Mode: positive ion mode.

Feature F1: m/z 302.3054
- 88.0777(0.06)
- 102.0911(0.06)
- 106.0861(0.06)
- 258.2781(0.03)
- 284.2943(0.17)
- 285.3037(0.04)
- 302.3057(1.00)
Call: Neutral losses: H2O to 284.2943. Low-mass fragments fit 106.0861 C4H12NO2+, 102.0911 C5H12NO+. It comes off at 6.4 min.

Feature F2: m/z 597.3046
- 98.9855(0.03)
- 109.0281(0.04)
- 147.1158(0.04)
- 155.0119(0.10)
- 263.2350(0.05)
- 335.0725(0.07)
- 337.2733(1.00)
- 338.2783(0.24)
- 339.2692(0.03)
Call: The ion is C27H50O12P+. It comes off at 6.5 min.

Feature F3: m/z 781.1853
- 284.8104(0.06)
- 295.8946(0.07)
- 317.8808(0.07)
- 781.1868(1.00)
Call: Reads as siloxane background ion. This scan alone may not settle the call. Confidence 0.92. It comes off at 10.5 min.

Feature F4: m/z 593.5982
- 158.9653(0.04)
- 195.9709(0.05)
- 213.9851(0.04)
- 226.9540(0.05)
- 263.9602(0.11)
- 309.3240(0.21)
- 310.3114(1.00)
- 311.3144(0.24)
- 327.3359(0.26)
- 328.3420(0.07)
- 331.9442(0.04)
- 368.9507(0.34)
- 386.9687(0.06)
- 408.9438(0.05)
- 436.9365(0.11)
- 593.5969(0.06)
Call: The ion is C38H77N2O2+. It comes off at 11.9 min.

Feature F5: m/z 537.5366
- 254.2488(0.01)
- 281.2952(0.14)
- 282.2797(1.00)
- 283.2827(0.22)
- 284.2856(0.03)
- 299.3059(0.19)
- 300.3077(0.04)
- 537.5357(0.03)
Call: Ion formula probably C34H69N2O2+. This scan alone may not settle the call. It comes off at 12.0 min.

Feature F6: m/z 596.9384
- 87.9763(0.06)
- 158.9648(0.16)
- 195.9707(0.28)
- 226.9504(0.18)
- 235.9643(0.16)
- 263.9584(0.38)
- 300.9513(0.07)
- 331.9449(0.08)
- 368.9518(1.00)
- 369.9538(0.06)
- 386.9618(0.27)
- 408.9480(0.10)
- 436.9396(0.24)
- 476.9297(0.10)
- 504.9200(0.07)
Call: Reads as inorganic or metal-containing ion. Confidence 0.80. It comes off at 12.7 min.

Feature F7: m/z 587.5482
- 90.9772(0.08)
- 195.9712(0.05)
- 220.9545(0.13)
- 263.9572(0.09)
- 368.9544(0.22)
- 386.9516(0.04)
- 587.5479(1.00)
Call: Reads as inorganic or metal-containing ion. Confidence 0.80. It comes off at 13.1 min.

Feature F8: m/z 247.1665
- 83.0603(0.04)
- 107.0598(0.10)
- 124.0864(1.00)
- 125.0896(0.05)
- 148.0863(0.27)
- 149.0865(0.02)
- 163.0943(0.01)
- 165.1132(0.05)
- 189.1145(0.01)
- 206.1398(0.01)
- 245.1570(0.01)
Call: Ion formula probably C12H19N6+. Confidence 0.74. It comes off at 13.2 min.
Assigned peaks: m/z 165.1132 C8H13N4+; m/z 148.0863 C8H10N3+; m/z 124.0864 C6H10N3+; m/z 107.0598 C6H7N2+

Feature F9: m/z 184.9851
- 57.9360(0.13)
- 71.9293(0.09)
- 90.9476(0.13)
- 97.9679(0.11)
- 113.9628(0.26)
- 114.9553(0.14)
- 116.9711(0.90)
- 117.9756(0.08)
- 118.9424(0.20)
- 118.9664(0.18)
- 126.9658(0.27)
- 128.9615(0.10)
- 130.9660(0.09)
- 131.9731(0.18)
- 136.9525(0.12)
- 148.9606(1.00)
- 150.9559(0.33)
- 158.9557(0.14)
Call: Reads as inorganic or metal-containing ion. Confidence 0.80. It comes off at 13.3 min.

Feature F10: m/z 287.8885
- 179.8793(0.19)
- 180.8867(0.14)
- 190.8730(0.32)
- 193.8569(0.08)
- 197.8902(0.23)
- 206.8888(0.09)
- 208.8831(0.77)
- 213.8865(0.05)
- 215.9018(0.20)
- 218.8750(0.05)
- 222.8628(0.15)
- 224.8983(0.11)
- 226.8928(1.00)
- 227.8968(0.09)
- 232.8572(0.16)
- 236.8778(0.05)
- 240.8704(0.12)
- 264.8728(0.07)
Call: Reads as inorganic or metal-containing ion. Confidence 0.80. It comes off at 13.3 min.

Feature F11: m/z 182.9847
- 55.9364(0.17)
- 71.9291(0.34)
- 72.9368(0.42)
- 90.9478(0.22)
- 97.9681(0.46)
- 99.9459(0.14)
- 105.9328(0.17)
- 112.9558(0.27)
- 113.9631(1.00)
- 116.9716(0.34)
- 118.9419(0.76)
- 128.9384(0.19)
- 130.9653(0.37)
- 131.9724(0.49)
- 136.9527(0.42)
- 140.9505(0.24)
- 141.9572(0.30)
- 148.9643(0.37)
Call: Reads as inorganic or metal-containing ion. Confidence 0.80. It comes off at 13.3 min.

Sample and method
Source given for the study: food metagenome
Instrument: maXis
Study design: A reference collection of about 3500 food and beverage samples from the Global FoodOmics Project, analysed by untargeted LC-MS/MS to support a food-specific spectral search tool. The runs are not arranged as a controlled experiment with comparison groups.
Material: food and beverage
Method: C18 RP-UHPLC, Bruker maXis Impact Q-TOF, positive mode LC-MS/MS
Extract: ethanol
Project: Global Foodomics dataset 3500
